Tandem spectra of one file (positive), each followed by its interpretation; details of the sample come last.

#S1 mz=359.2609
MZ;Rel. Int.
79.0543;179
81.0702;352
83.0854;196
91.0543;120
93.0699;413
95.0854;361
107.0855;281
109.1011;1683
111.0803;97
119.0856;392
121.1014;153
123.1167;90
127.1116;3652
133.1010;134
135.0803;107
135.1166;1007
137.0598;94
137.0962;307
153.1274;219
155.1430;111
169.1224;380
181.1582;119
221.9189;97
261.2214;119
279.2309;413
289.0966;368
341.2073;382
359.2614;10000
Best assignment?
By mass alone: 169.1224 C10H17O2+, 153.1274 C10H17O+, 137.0962 C9H13O+, 135.1166 C10H15+, 127.1116 C8H15O+, 119.0856 C9H11+, 109.1011 C8H13+, 107.0855 C8H11+, 95.0854 C7H11+, 93.0699 C7H9+, 83.0854 C6H11+, 81.0702 C6H9+. Candidate ion formulas, none certain: C20H39O3S+ 0.33. It comes off at 241 s.

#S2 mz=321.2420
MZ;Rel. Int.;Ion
79.0544;451;C6H7+
81.0700;564;C6H9+
91.0542;272;
93.0700;608;C7H9+
95.0853;473;C7H11+
105.0699;364;
107.0856;1553;C8H11+
109.1011;372;
119.0854;716;C9H11+
121.1012;709;C9H13+
123.0805;341;
133.1012;565;C10H13+
135.0802;496;C9H11O+
147.1168;341;
149.0963;349;
159.1160;266;
161.1324;436;C12H17+
163.1483;313;
173.1318;336;
175.1473;422;C13H19+
177.1274;428;C12H17O+
179.1429;413;C12H19O+
191.1431;654;C13H19O+
275.2363;1740;C19H31O+
285.2216;623;C20H29O+
290.0811;526;
303.2317;10000;C20H31O2+
321.2414;1342;precursor
Identity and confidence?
Tentatively 12,15-Epoxy-13,14-dimethyloctadeca-12,14,16-trienoic acid, CC=Cc1oc(CCCCCCCCCCC(=O)O)c(C)c1C or a related isomer (C20H32O3, [M+H]+). It comes off at 255 s.
Candidates for C20H32O3 [M+H]+, with the chance of each: 56% 12,15-Epoxy-13,14-dimethyloctadeca-12,14,16-trienoic acid, CC=Cc1oc(CCCCCCCCCCC(=O)O)c(C)c1C; 6% 6-Oxocativic acid, CC1=CC(=O)C2C(C)(C)CCCC2(C)C1CCC(C)CC(=O)O; 38% something else

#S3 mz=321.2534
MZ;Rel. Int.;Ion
82.0652;393;C5H8N+
84.0807;114;C5H10N+
94.0650;801;C6H8N+
220.1695;1066;C14H22NO+
238.1800;1434;C14H24NO2+
290.0810;873;
303.2433;122;C19H31N2O+
304.2261;144;C19H30NO2+
321.2534;10000;precursor
Which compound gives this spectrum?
Best ion formula, uncertain: C19H33N2O2+. It comes off at 230 s.

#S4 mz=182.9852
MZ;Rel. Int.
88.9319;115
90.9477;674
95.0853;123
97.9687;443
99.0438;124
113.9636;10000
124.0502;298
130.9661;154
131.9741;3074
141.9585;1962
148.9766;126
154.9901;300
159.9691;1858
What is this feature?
Likely inorganic or metal-containing ion. It comes off at 256 s.

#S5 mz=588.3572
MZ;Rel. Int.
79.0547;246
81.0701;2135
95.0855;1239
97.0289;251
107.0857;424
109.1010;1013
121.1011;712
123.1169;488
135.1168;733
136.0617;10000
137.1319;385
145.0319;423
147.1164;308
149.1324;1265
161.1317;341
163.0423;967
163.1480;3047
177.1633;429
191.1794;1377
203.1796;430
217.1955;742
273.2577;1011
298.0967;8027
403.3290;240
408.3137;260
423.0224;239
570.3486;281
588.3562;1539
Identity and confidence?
By mass alone: 163.1480 C12H19+, 149.1324 C11H17+, 136.0617 C5H6N5+, 135.1168 C10H15+, 121.1011 C9H13+, 109.1010 C8H13+, 95.0855 C7H11+, 81.0701 C6H9+. Candidate ion formulas, none certain: C31H50N5O4S+ 0.22. It comes off at 252 s.

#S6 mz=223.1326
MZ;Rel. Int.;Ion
79.0544;805;C6H7+
81.0336;2705;C5H5O+
81.0700;2366;C6H9+
83.0492;386;
91.0542;554;C7H7+
93.0699;1188;C7H9+
95.0490;659;C6H7O+
95.0854;1312;C7H11+
105.0699;551;C8H9+
107.0491;1265;C7H7O+
107.0854;472;C8H11+
109.0649;333;
117.0697;481;C9H9+
121.0647;475;C8H9O+
123.0803;1420;C8H11O+
131.0855;541;C10H11+
133.1011;226;
135.1167;1011;C10H15+
141.0696;316;
145.0647;815;C10H9O+
145.1010;268;
149.0232;10000;
149.1323;335;
159.0804;218;
159.1166;828;C12H15+
169.1013;478;C13H13+
177.1271;350;
187.1115;467;C13H15O+
Identity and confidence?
Ion C13H19O3+, likely [M+H]+ of C13H18O3; structure open. It comes off at 228 s.

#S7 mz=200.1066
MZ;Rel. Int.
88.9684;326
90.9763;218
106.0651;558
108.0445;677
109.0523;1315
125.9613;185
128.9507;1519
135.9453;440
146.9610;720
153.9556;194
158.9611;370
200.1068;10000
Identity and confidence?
Ion C13H14NO+, likely [M+H]+ of C13H13NO; structure open. It comes off at 244 s.

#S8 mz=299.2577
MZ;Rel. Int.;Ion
81.0701;6113;C6H9+
83.0857;9448;C6H11+
93.0699;2644;C7H9+
95.0855;6821;C7H11+
97.1012;10000;C7H13+
105.0699;2457;C8H9+
107.0855;2151;C8H11+
109.1011;3706;C8H13+
111.1169;5894;C8H15+
119.0854;2786;C9H11+
121.1010;4146;C9H13+
123.1169;2727;C9H15+
125.1324;2419;C9H17+
133.1008;4746;C10H13+
135.1166;2905;C10H15+
137.0962;1959;C9H13O+
137.1324;1777;C10H17+
147.1167;3435;C11H15+
149.1327;3164;C11H17+
151.1118;1998;C10H15O+
161.1322;3596;C12H17+
163.1477;1742;C12H19+
165.1274;1799;
175.1482;2400;
179.1430;1985;
189.1638;1764;
245.2262;7036;C18H29+
263.2367;5522;C18H31O+
Best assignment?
Ion C18H35O3+, likely [M+H]+ of C18H34O3; structure open. It comes off at 257 s.
Candidates for C18H34O3 [M+H]+, with the chance of each: 15% FA 18:1+1O, CCCCCCCCC1OC1CCCCCCCC(=O)O; 5% 10-Oxooctadecanoic acid, CCCCCCCCC(=O)CCCCCCCCC(=O)O; 4% 12-Oxooctadecanoic acid, CCCCCCC(=O)CCCCCCCCCCC(=O)O; 76% something else

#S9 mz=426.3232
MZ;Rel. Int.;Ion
81.0700;1176;C6H9+
95.0854;1030;C7H11+
107.0856;376;
109.1011;1161;C8H13+
109.9157;291;
121.1009;541;C9H13+
123.1166;375;
136.0617;10000;C5H6N5+
140.0681;548;
149.1321;1033;C11H17+
163.1481;1158;C12H19+
177.1641;456;C13H21+
191.1793;1292;C14H23+
217.1951;582;C16H25+
273.2576;1014;C20H33+
358.1991;314;
406.3498;313;
408.3059;469;
426.3231;1135;precursor
Best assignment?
Best ion formula, uncertain: C25H40N5O+. It comes off at 242 s.

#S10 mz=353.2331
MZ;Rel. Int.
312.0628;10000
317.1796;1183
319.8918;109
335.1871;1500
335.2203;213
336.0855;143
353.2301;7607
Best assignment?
Best ion formula, uncertain: C20H33O5+. This ion alone may not settle the call. Much of the strong signal is not assigned to this ion. It comes off at 239 s.

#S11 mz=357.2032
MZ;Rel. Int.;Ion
90.9767;2600;
220.9342;1752;
288.9205;552;
321.1818;477;
339.1929;5566;C20H28NaO3+
357.2029;10000;precursor
Which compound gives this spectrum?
Best ion formula, uncertain: C20H30NaO4+. It comes off at 243 s.

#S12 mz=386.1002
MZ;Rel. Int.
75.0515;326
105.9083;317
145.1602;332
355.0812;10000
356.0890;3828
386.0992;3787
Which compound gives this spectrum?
Losses from the precursor: CH2O to 356.0890. Candidate ion formulas, none certain: C16H21NO8P+ 0.48; C17H21ClNO7+ 0.16. It comes off at 248 s.

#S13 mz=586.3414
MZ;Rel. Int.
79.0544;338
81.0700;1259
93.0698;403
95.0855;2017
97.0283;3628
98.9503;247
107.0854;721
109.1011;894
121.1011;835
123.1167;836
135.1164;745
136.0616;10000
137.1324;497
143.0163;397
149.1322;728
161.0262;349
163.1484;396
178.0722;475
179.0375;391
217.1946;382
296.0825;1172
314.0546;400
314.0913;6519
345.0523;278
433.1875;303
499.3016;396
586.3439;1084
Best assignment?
By mass alone: 149.1322 C11H17+, 136.0616 C5H6N5+, 135.1164 C10H15+, 123.1167 C9H15+, 121.1011 C9H13+, 109.1011 C8H13+, 107.0854 C8H11+, 97.0283 C5H5O2+, 95.0855 C7H11+, 81.0700 C6H9+. It comes off at 258 s.

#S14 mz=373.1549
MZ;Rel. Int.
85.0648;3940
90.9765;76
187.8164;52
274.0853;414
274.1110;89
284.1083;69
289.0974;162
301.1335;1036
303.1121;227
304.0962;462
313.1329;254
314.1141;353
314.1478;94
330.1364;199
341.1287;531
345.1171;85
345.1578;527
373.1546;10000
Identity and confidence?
Losses from the precursor: CH4O to 341.1287. Candidate ion formulas, none certain: C23H21N2O3+ 0.75. If right, neutral C23H20N2O3, [M+H]+. If C23H21N2O3+: assigned ions: 341.1287 C22H17N2O2+, 313.1329 C21H17N2O+, 304.0962 C19H14NO3+, 303.1121 C19H15N2O2+, 301.1335 C20H17N2O+, 289.0974 C18H13N2O2+, 274.0853 C18H12NO2+, 85.0648 C5H9O+. It comes off at 214 s.

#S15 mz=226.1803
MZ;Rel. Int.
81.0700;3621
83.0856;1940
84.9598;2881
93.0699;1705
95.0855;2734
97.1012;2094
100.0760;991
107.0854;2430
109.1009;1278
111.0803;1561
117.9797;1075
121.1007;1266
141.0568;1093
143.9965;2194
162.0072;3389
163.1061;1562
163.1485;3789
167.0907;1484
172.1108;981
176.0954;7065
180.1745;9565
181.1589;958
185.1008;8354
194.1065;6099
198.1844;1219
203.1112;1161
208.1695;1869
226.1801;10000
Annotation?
Best ion formula, uncertain: C13H24NO2+. It comes off at 217 s.

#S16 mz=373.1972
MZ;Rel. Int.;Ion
85.0647;939;C5H9O+
90.9766;322;
301.1319;264;
355.1870;1021;C20H28NaO4+
373.1962;10000;precursor
Which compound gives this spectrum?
Best ion formula, uncertain: C20H30NaO5+. It comes off at 222 s.

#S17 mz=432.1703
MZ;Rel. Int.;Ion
76.9221;205;
144.0805;3667;C10H10N+
153.8217;238;
289.0970;10000;C18H13N2O2+
432.1700;4417;precursor
What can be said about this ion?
Best ion formula, uncertain: C28H22N3O2+. A better scan would help confirm this. It comes off at 228 s.

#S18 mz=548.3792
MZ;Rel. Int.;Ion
89.0234;192;C3H5O3+
100.0756;1783;C5H10NO+
101.0235;213;C4H5O3+
118.0861;1477;C5H12NO2+
127.1114;137;C8H15O+
186.8409;93;
206.0551;91;
228.7931;100;
252.1441;2834;C10H22NO6+
414.3209;297;C23H44NO5+
464.5662;89;
482.5250;91;
548.3787;10000;precursor
Identity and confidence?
Best ion formula, uncertain: C28H54NO9+. It comes off at 236 s.

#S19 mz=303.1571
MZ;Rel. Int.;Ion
79.0544;255;C6H7+
81.0698;267;C6H9+
84.9602;203;
91.0540;280;C7H7+
93.0699;291;C7H9+
107.0860;346;C8H11+
117.0694;232;
129.0699;448;C10H9+
131.0854;161;
136.9994;159;
143.0850;296;C11H11+
145.1011;289;C11H13+
171.1163;224;
189.0892;284;C10H14NaO2+
207.1373;199;
216.8692;173;
250.1875;219;
285.1458;5845;C16H22NaO3+
303.1564;10000;precursor
What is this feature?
Best ion formula, uncertain: C16H24NaO4+. It comes off at 212 s.

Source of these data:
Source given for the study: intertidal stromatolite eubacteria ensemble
Acquired on: Q Exactive
Preparation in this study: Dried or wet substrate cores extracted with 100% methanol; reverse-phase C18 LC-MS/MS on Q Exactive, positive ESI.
Material: stromatolite substrate core
Method: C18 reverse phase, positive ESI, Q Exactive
Extract: methanol (100%)
Setting: Middle of pool
Core depth: middle
Time: day 2
Title: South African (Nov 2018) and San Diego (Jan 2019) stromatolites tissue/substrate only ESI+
